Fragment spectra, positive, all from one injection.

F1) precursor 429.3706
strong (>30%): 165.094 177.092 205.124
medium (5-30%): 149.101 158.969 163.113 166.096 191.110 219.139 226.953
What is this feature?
Ion formula C29H49O2+; adduct and structure open. A better scan would help confirm this. Much of the strong signal is not assigned to this ion. Elutes at 8.8 min.

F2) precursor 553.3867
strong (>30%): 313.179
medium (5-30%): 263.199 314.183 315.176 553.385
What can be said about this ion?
Tentative composition C30H58NaO5S+. Confidence 0.67. Elutes at 8.8 min.
Fragment ions: 553.385: C30H58NaO5S+ (precursor); 313.179: C15H30NaO3S+
Structure candidates for C30H58O5S [M+Na]+, most likely first: 0.35 Didodecyl 3,3'-sulphinylbispropionate, CCCCCCCCCCCCOC(=O)CC[S+]([O-])CCC(=O)OCCCCCCCCCCCC; 0.65 something else

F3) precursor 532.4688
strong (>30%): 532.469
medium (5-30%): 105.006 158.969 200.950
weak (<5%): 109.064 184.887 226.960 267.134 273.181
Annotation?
Tentative composition C34H62NO3+. A better scan would help confirm this. Elutes at 8.9 min.

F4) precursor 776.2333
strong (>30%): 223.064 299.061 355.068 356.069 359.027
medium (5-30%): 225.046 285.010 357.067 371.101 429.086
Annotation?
Likely siloxane background ion. Confidence 0.95. Elutes at 8.9 min.

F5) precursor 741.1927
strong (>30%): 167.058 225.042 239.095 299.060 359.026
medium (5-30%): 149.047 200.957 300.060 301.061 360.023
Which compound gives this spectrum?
Likely siloxane background ion. Confidence 0.95. Elutes at 9.0 min.

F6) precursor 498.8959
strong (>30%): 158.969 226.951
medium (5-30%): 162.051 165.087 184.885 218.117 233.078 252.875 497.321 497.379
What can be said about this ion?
Likely inorganic or metal-containing ion. A better scan would help confirm this. Confidence 0.73. Elutes at 9.0 min.

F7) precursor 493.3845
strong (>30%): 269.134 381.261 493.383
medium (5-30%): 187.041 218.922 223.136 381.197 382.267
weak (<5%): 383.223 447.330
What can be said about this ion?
Likely formula C28H54O5 ([M+Na]+, ion C28H54NaO5+). Confidence 0.81. Elutes at 9.1 min.
Fragment ions: 493.383: C28H54NaO5+ (precursor); 381.261: C20H38NaO5+
Structure candidates for C28H54O5 [M+Na]+, most likely first: 0.21 2-ethylhexyl 6-[6-(2-ethylhexoxy)-6-oxohexoxy]hexanoate, CCCCC(CC)COC(=O)CCCCCOCCCCCC(=O)OCC(CC)CCCC; 0.03 CCCCC(CC)COC(=O)CC(OCC(CC)CCCC)C(=O)OCC(CC)CCCC (in silico); 0.76 something else

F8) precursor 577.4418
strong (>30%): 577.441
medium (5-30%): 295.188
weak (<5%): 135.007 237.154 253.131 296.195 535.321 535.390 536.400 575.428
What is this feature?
Tentative composition C35H61O6+. A better scan would help confirm this. Confidence 0.83. Elutes at 9.1 min.
Fragment ions: 577.441: C35H61O6+ (precursor); 295.188: C17H27O4+

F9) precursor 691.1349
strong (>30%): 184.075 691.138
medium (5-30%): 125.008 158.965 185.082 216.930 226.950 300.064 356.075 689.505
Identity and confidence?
Likely inorganic or metal-containing ion. A better scan would help confirm this. Confidence 0.78. Elutes at 9.2 min.

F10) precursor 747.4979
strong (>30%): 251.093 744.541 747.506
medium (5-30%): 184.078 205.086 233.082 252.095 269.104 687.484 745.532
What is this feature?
Tentative composition C43H71O10+. A better scan would help confirm this. Confidence 0.85. Elutes at 9.2 min.
Fragment ions: 747.506: C43H71O10+ (precursor); 687.484: C41H67O8+; 269.104: C13H17O6+; 251.093: C13H15O5+; 233.082: C13H13O4+; 205.086: C12H13O3+

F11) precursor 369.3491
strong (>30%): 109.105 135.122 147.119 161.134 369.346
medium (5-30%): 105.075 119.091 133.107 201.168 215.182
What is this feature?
Tentative composition C27H45+. Much of the strong signal is not assigned to this ion. Elutes at 9.2 min.

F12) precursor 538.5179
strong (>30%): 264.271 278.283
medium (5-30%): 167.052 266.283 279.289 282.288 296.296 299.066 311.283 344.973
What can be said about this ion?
Probably Cer 34:1;O2, C34H67NO3, as [M+H]+. Confidence 0.74. Elutes at 9.3 min.
Fragment ions: 296.296: C19H38NO+; 278.283: C19H36N+; 266.283: C18H36N+

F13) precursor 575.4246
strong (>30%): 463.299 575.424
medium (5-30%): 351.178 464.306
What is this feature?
Likely formula C33H60O6 ([M+Na]+, ion C33H60NaO6+). A better scan would help confirm this. Confidence 0.72. Elutes at 9.3 min.
Fragment ions: 575.424: C33H60NaO6+ (precursor); 463.299: C25H44NaO6+; 351.178: C17H28NaO6+
Structure candidates for C33H60O6 [M+Na]+, most likely first: 0.22 tris(2-ethylhexyl) cyclohexane-1,2,4-tricarboxylate, CCCCC(CC)COC(=O)C1CCC(C(=O)OCC(CC)CCCC)C(C(=O)OCC(CC)CCCC)C1; 0.07 tris(2-ethylhexyl) cyclohexane-1,3,5-tricarboxylate, CCCCC(CC)COC(=O)C1CC(C(=O)OCC(CC)CCCC)CC(C(=O)OCC(CC)CCCC)C1; 0.03 tris(2-ethylhexyl) cyclohexane-1,2,3-tricarboxylate, CCCCC(CC)COC(=O)C1CCCC(C(=O)OCC(CC)CCCC)C1C(=O)OCC(CC)CCCC; 0.68 something else

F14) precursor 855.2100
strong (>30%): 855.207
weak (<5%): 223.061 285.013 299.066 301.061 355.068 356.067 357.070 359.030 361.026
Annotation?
Tentative composition C42H40NaO18+. A better scan would help confirm this. Confidence 0.74. Elutes at 9.3 min.
Fragment ions: 855.207: C42H40NaO18+ (precursor); 299.066: C18H12NaO3+; 223.061: C11H11O5+

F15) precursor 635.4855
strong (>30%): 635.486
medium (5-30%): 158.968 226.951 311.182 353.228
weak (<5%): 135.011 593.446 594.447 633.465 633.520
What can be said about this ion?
Tentative composition C36H68NaO7+. A better scan would help confirm this. Elutes at 9.3 min.

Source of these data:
Source given for the study: animalia
Acquired on: maXis
Preparation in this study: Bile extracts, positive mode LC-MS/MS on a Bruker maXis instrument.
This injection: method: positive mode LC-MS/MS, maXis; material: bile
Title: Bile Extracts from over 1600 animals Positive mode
Keywords: Bile Acids, Animals, Bile Salts
